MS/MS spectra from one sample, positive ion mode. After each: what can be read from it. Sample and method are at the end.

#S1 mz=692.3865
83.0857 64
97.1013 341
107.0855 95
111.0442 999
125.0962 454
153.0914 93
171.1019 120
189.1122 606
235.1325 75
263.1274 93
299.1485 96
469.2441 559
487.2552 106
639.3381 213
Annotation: Tentative composition C33H58NO14+. (p = 0.63). Observed at 278 s.
Peaks:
- 83.0857 = C6H11+
- 97.1013 = C7H13+
- 107.0855 = C8H11+
- 111.0442 = C6H7O2+
- 125.0962 = C8H13O+
- 153.0914 = C9H13O2+
- 171.1019 = C9H15O3+
- 189.1122 = C9H17O4+
- 235.1325 = C14H19O3+
- 263.1274 = C15H19O4+
- 299.1485 = C15H23O6+
- 469.2441 = C24H37O9+
- 487.2552 = C24H39O10+
- 639.3381 = C33H51O12+ (2 H2O + NH3 lost)

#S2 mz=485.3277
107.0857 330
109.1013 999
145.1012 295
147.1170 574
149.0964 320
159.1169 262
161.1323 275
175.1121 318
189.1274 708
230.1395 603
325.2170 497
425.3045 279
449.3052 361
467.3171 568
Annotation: Likely formula C30H44O5 ([M+H]+, ion C30H45O5+). (p = 0.72). Observed at 247 s.
Chance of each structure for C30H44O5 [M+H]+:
- CC(C)=CC1CC(C)(O)C2C(CC3(C)C4CC=C5C(CC(O)C(=O)C5(C)C)C4(C)C(=O)CC23C)O1 0.23
- CC1C(=O)CC(C(C)(C)O)OC2CC3(C)C4CC=C5C(CC(=O)CC5(C)C)C4(C)C(=O)CC3(C)C21 0.10
- CC(C)=CC1COC2CC3(C)C4CC=C5C(CC(=O)C(O)C5(C)C)C4(C)C(=O)CC3(C)C2C1(C)O 0.07
- something else 0.60
Peaks:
- 107.0857 = C8H11+
- 109.1013 = C8H13+
- 145.1012 = C11H13+
- 147.1170 = C11H15+
- 149.0964 = C10H13O+
- 159.1169 = C12H15+
- 161.1323 = C12H17+
- 175.1121 = C12H15O+
- 189.1274 = C13H17O+
- 325.2170 = C22H29O2+
- 425.3045 = C28H41O3+ (C2H4O2 lost)
- 449.3052 = C30H41O3+ (2 H2O lost)
- 467.3171 = C30H43O4+ (H2O lost)

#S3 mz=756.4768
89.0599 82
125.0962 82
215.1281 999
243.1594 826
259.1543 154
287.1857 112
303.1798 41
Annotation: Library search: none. Tentative formulas, best first: C36H70NO15+ (89% of fragment height). Small ions: 125.0962 C8H13O+, 89.0599 C4H9O2+. Observed at 287 s.

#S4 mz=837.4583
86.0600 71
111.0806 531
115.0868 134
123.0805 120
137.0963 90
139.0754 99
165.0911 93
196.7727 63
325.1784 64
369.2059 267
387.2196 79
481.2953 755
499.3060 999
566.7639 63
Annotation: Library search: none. Formula: undetermined. Small ions: 137.0963 C9H13O+, 123.0805 C8H11O+, 115.0868 C5H11N2O+, 111.0806 C7H11O+, 86.0600 C4H8NO+. Observed at 244 s.

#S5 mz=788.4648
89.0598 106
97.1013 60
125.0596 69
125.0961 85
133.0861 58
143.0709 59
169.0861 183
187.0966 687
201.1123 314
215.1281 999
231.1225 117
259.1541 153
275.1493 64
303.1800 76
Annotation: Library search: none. Formula: undetermined. Small ions: 143.0709 C7H11O3+, 133.0861 C6H13O3+, 125.0961 C8H13O+, 125.0596 C7H9O2+, 97.1013 C7H13+, 89.0598 C4H9O2+. Observed at 241 s.

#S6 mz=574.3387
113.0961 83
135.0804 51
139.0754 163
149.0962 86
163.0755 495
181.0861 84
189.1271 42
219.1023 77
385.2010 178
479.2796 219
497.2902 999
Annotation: Likely Cucurbitacin E, CC(=O)OC(C)(C)C=CC(=O)C(C)(O)C1C(O)CC2(C)C3CC=C4C(C=C(O)C(=O)C4(C)C)C3(C)C(=O)CC12C (C32H44O8, [M+NH4]+). Class: Steroids and steroid derivatives. (p = 0.74). Observed at 279 s.
Chance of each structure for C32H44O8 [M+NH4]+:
- Cucurbitacin E, CC(=O)OC(C)(C)C=CC(=O)C(C)(O)C1C(O)CC2(C)C3CC=C4C(C=C(O)C(=O)C4(C)C)C3(C)C(=O)CC12C 0.74
- something else 0.26
Peaks:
- 113.0961 = C7H13O+
- 135.0804 = C9H11O+
- 139.0754 = C8H11O2+
- 149.0962 = C10H13O+
- 163.0755 = C10H11O2+
- 181.0861 = C10H13O3+
- 189.1271 = C13H17O+
- 219.1023 = C13H15O3+
- 385.2010 = C23H29O5+
- 479.2796 = C30H39O5+ (C2H9NO3 lost)
- 497.2902 = C30H41O6+ (C2H7NO2 lost)

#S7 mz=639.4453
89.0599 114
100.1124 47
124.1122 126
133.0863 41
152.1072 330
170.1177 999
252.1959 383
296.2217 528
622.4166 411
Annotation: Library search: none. Formula: undetermined. Precursor loses NH3 to 622.4166. Small ions: 170.1177 C9H16NO2+, 152.1072 C9H14NO+, 124.1122 C8H14N+, 89.0599 C4H9O2+. Observed at 243 s.

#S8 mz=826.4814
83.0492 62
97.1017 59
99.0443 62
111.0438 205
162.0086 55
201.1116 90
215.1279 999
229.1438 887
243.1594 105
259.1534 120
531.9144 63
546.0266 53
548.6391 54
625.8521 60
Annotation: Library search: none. Formula: undetermined. Small ions: 111.0438 C6H7O2+, 99.0443 C5H7O2+, 97.1017 C7H13+, 83.0492 C5H7O+. Observed at 274 s.

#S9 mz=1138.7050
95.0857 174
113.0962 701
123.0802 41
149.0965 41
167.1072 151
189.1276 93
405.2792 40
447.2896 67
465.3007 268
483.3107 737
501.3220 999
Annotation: Likely Dihydrocucurbitacin b, CC(=O)OC(C)(C)CCC(=O)C(C)(O)C1C(O)CC2(C)C3CC=C4C(CC(O)C(=O)C4(C)C)C3(C)C(=O)CC12C (C32H48O8, [2M+NH4]+). Another ion of the same compound would help confirm this. (p = 0.70). Observed at 272 s.
Peaks:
- 95.0857 = C7H11+
- 113.0962 = C7H13O+
- 123.0802 = C8H11O+
- 149.0965 = C10H13O+
- 167.1072 = C10H15O2+
- 189.1276 = C13H17O+
- 405.2792 = C28H37O2+
- 447.2896 = C30H39O3+
- 465.3007 = C30H41O4+
- 483.3107 = C30H43O5+
- 501.3220 = C30H45O6+

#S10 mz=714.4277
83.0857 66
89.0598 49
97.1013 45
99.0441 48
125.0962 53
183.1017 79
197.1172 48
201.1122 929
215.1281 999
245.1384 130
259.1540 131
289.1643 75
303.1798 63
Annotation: Likely formula C33H60O15 ([M+NH4]+, ion C33H64NO15+). (p = 0.80). Observed at 251 s.
Chance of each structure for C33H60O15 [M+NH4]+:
- O=C(O)CCCCCCCC(=O)OCCOCCOCCOCCOCCOCCOCCOCCOC(=O)CCCCCCC(=O)O (in silico) 0.17
- something else 0.83
Peaks:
- 83.0857 = C6H11+
- 89.0598 = C4H9O2+
- 97.1013 = C7H13+
- 99.0441 = C5H7O2+
- 125.0962 = C8H13O+
- 183.1017 = C10H15O3+
- 197.1172 = C11H17O3+
- 201.1122 = C10H17O4+
- 215.1281 = C11H19O4+
- 245.1384 = C12H21O5+
- 259.1540 = C13H23O5+
- 289.1643 = C14H25O6+
- 303.1798 = C15H27O6+

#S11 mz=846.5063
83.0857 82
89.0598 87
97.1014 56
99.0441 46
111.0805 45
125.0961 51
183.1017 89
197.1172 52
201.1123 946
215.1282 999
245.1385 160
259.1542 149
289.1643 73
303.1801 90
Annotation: Likely formula C39H72O18 ([M+NH4]+, ion C39H76NO18+). (p = 0.78). Observed at 253 s.
Chance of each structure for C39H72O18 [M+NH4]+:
- O=C(O)CCCCCCCC(=O)OCCOCCOCCOCCOCCOCCOCCOCCOCCOCCOCCOC(=O)CCCCCCC(=O)O (in silico) 0.22
- something else 0.78
Peaks:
- 83.0857 = C6H11+
- 89.0598 = C4H9O2+
- 97.1014 = C7H13+
- 99.0441 = C5H7O2+
- 111.0805 = C7H11O+
- 125.0961 = C8H13O+
- 183.1017 = C10H15O3+
- 197.1172 = C11H17O3+
- 201.1123 = C10H17O4+
- 215.1282 = C11H19O4+
- 245.1385 = C12H21O5+
- 259.1542 = C13H23O5+
- 289.1643 = C14H25O6+
- 303.1801 = C15H27O6+

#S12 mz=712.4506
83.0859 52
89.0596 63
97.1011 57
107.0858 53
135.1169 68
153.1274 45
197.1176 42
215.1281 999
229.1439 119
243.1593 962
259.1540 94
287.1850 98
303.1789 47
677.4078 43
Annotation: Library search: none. Tentative formulas, best first: C34H66NO14+ (90% of fragment height). Small ions: 135.1169 C10H15+, 107.0858 C8H11+, 97.1011 C7H13+, 89.0596 C4H9O2+, 83.0859 C6H11+. Observed at 287 s.

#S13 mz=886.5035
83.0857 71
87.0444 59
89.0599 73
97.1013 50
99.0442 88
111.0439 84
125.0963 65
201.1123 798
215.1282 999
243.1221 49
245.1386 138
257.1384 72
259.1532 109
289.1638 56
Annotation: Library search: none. Formula: undetermined. Small ions: 125.0963 C8H13O+, 111.0439 C6H7O2+, 99.0442 C5H7O2+, 97.1013 C7H13+, 89.0599 C4H9O2+, 87.0444 C4H7O2+, 83.0857 C6H11+. Observed at 250 s.

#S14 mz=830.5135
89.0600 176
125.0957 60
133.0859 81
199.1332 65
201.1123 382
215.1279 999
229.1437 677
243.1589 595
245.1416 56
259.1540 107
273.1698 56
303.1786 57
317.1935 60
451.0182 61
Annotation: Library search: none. Formula: undetermined. Small ions: 133.0859 C6H13O3+, 89.0600 C4H9O2+. Observed at 277 s.

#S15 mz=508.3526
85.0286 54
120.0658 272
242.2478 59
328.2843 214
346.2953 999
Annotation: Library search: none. Formula: undetermined. Small ions: 120.0658 C4H10NO3+, 85.0286 C4H5O2+. Observed at 297 s.

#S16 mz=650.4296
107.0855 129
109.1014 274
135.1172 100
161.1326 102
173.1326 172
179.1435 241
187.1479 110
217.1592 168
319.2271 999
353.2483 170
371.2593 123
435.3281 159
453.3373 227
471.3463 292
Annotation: Likely formula C36H56O9 ([M+NH4]+, ion C36H60NO9+). (p = 0.80). Observed at 245 s.
Chance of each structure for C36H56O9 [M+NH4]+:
- CC(C)=CC1CC(C)(O)C2C(CC3(C)C4CC=C5C(CCC(OC6OC(CO)C(O)C(O)C6O)C5(C)C)C4(C)C(=O)CC23C)O1 (in silico) 0.14
- something else 0.86
Peaks:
- 107.0855 = C8H11+
- 109.1014 = C8H13+
- 135.1172 = C10H15+
- 161.1326 = C12H17+
- 173.1326 = C13H17+
- 179.1435 = C12H19O+
- 187.1479 = C14H19+
- 217.1592 = C15H21O+
- 319.2271 = C20H31O3+
- 353.2483 = C24H33O2+
- 371.2593 = C24H35O3+
- 453.3373 = C30H45O3+
- 471.3463 = C30H47O4+

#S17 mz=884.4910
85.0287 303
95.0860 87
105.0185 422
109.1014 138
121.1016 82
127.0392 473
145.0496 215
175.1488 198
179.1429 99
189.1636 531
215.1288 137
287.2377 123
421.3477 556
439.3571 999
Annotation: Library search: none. Formula: undetermined. Small ions: 145.0496 C6H9O4+, 127.0392 C6H7O3+, 121.1016 C9H13+, 109.1014 C8H13+, 105.0185 C3H5O4+, 95.0860 C7H11+, 85.0287 C4H5O2+. Observed at 268 s.

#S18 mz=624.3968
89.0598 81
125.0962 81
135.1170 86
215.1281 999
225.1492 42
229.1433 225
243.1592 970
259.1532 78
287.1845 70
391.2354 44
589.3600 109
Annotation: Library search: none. Formula: undetermined. Precursor loses H2O + NH3 to 589.3600. Small ions: 135.1170 C10H15+, 125.0962 C8H13O+, 89.0598 C4H9O2+. Observed at 288 s.

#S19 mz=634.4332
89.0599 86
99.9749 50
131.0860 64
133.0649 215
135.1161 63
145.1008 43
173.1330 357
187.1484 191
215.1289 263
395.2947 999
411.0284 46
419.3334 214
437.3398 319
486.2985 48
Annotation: Likely formula C36H56O8 ([M+NH4]+, ion C36H60NO8+). (p = 0.70). Observed at 304 s.
Peaks:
- 131.0860 = C10H11+
- 133.0649 = C9H9O+
- 135.1161 = C10H15+
- 145.1008 = C11H13+
- 173.1330 = C13H17+
- 187.1484 = C14H19+
- 215.1289 = C11H19O4+
- 395.2947 = C27H39O2+

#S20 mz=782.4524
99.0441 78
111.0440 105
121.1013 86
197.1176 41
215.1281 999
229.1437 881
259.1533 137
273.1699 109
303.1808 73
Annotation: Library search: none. Formula: undetermined. Small ions: 121.1013 C9H13+, 111.0440 C6H7O2+, 99.0441 C5H7O2+. Observed at 273 s.

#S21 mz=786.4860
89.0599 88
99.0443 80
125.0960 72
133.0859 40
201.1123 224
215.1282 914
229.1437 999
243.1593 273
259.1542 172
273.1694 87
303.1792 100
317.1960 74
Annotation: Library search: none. Formula: undetermined. Small ions: 125.0960 C8H13O+, 99.0443 C5H7O2+, 89.0599 C4H9O2+. Observed at 276 s.

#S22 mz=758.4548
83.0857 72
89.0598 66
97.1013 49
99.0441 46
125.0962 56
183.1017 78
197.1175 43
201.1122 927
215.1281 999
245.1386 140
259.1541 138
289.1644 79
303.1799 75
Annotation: Likely formula C35H64O16 ([M+NH4]+, ion C35H68NO16+). (p = 0.88). Observed at 252 s.
Chance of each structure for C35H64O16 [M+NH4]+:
- O=C(O)CCCCCCCC(=O)OCCOCCOCCOCCOCCOCCOCCOCCOCCOC(=O)CCCCCCC(=O)O (in silico) 0.15
- something else 0.85
Peaks:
- 83.0857 = C6H11+
- 89.0598 = C4H9O2+
- 97.1013 = C7H13+
- 99.0441 = C5H7O2+
- 125.0962 = C8H13O+
- 183.1017 = C10H15O3+
- 197.1175 = C11H17O3+
- 201.1122 = C10H17O4+
- 215.1281 = C11H19O4+
- 245.1386 = C12H21O5+
- 259.1541 = C13H23O5+
- 289.1644 = C14H25O6+
- 303.1799 = C15H27O6+

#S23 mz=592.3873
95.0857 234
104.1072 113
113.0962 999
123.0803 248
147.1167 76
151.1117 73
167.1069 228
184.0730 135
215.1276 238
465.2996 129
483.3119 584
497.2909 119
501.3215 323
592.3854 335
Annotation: Tentatively CCC(=O)OC(C)(C)CCC(=O)C(C)(O)C1C(O)CC2(C)C3CC=C4C(CC(O)C(=O)C4(C)C)C3(C)C(=O)CC12C (C33H50O8, [M+NH4]+). Class: Steroids and steroid derivatives. (p = 0.63). Observed at 272 s.
Chance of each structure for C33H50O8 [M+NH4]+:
- CCC(=O)OC(C)(C)CCC(=O)C(C)(O)C1C(O)CC2(C)C3CC=C4C(CC(O)C(=O)C4(C)C)C3(C)C(=O)CC12C 0.63
- something else 0.37
Peaks:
- 95.0857 = C7H11+
- 113.0962 = C7H13O+
- 123.0803 = C8H11O+
- 147.1167 = C11H15+
- 151.1117 = C10H15O+
- 167.1069 = C10H15O2+
- 184.0730 = C9H12O4+•
- 215.1276 = C11H19O4+
- 465.2996 = C30H41O4+
- 483.3119 = C30H43O5+
- 497.2909 = C30H41O6+ (C3H13NO2 lost)
- 501.3215 = C30H45O6+ (C3H9NO2 lost)
- 592.3854 = C33H54NO8+ (precursor)

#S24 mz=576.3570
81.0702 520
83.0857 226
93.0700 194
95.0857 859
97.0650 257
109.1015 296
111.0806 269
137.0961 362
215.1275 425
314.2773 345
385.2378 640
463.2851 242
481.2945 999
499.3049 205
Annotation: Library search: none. Formula: undetermined. Small ions: 137.0961 C9H13O+, 111.0806 C7H11O+, 109.1015 C8H13+, 97.0650 C6H9O+, 95.0857 C7H11+, 93.0700 C7H9+, 83.0857 C6H11+, 81.0702 C6H9+. Observed at 296 s.

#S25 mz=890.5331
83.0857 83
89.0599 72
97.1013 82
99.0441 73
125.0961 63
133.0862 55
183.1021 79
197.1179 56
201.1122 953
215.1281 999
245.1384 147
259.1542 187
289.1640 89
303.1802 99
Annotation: Tentative composition C41H80NO19+. (p = 0.54). Observed at 253 s.
Chance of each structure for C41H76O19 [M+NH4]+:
- O=C(O)CCCCCCCC(=O)OCCOCCOCCOCCOCCOCCOCCOCCOCCOCCOCCOCCOC(=O)CCCCCCC(=O)O (in silico) 0.13
- something else 0.87
Peaks:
- 83.0857 = C6H11+
- 89.0599 = C4H9O2+
- 97.1013 = C7H13+
- 99.0441 = C5H7O2+
- 125.0961 = C8H13O+
- 133.0862 = C6H13O3+
- 183.1021 = C10H15O3+
- 197.1179 = C11H17O3+
- 201.1122 = C10H17O4+
- 215.1281 = C11H19O4+
- 245.1384 = C12H21O5+
- 259.1542 = C13H23O5+
- 289.1640 = C14H25O6+
- 303.1802 = C15H27O6+

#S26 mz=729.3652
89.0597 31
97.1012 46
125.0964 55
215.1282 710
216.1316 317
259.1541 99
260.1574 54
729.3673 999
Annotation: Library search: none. Formula: undetermined. Small ions: 125.0964 C8H13O+, 97.1012 C7H13+. Observed at 261 s.

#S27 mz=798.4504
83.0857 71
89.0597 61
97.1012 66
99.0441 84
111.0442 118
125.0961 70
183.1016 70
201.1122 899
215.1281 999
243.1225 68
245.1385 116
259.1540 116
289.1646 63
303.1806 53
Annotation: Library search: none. Formula: undetermined. Small ions: 125.0961 C8H13O+, 111.0442 C6H7O2+, 99.0441 C5H7O2+, 97.1012 C7H13+, 89.0597 C4H9O2+, 83.0857 C6H11+. Observed at 249 s.

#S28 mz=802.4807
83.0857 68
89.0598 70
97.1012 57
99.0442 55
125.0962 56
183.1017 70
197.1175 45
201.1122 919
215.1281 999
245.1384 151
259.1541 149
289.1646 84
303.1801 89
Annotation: Likely formula C37H68O17 ([M+NH4]+, ion C37H72NO17+). (p = 0.79). Observed at 253 s.
Chance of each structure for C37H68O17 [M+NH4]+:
- O=C(O)CCCCCCCC(=O)OCCOCCOCCOCCOCCOCCOCCOCCOCCOCCOC(=O)CCCCCCC(=O)O (in silico) 0.20
- something else 0.80
Peaks:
- 83.0857 = C6H11+
- 89.0598 = C4H9O2+
- 97.1012 = C7H13+
- 99.0442 = C5H7O2+
- 125.0962 = C8H13O+
- 183.1017 = C10H15O3+
- 197.1175 = C11H17O3+
- 201.1122 = C10H17O4+
- 215.1281 = C11H19O4+
- 245.1384 = C12H21O5+
- 259.1541 = C13H23O5+
- 289.1646 = C14H25O6+
- 303.1801 = C15H27O6+

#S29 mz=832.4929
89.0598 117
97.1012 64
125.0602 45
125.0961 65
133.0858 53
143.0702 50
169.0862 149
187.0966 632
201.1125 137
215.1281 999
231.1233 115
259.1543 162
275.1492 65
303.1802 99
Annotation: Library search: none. Formula: undetermined. Small ions: 143.0702 C7H11O3+, 133.0858 C6H13O3+, 125.0961 C8H13O+, 97.1012 C7H13+, 89.0598 C4H9O2+. Observed at 243 s.

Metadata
Organism or sample type: Cucumis melo
Mass spectrometer: Q Exactive
Preparation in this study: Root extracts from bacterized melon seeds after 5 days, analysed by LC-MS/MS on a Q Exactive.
Treatment: uninoculated control
Setting: root position: inicio
Material: seed root
Time: 5 days
Dataset: Bacterized roots 3
